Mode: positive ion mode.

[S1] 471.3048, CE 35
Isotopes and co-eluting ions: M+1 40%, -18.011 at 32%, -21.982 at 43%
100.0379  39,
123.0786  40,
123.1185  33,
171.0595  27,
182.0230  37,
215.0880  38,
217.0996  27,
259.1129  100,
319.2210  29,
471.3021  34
No annotation. Retention time: 446 s.

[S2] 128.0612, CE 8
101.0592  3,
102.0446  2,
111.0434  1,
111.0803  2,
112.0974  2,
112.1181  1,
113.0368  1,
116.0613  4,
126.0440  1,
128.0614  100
No confident match or formula. Retention time: 449 s.

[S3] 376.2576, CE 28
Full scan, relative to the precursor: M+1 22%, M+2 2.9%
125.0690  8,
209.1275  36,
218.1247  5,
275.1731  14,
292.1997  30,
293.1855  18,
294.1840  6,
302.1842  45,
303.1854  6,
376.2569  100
[M+H]+ of C21H33N3O3; best candidate, uncertain: CC(C)(C)C(=O)Nc1cc(NC(=O)C(C)(C)C)cc(NC(=O)C(C)(C)C)c1. Class: Benzene and substituted derivatives. Retention time: 451 s.
Fragment ions: m/z 376.2569 C21H34N3O3+ precursor; m/z 302.1842 C17H24N3O2+; m/z 294.1840 C20H24NO+; m/z 293.1855 C16H25N2O3+; m/z 292.1997 C16H26N3O2+; m/z 275.1731 C16H23N2O2+; m/z 209.1275 C11H17N2O2+
Candidates for C21H33N3O3 [M+H]+, with the chance of each: CC(C)(C)C(=O)Nc1cc(NC(=O)C(C)(C)C)cc(NC(=O)C(C)(C)C)c1 (50%); something else (50%)

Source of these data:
Sample origin: Homo sapiens
Instrument: Agilent 6550 QTOF
Material: follicular fluid
Clinical group: unexplained infertility
Method: RPLC positive mode
Sample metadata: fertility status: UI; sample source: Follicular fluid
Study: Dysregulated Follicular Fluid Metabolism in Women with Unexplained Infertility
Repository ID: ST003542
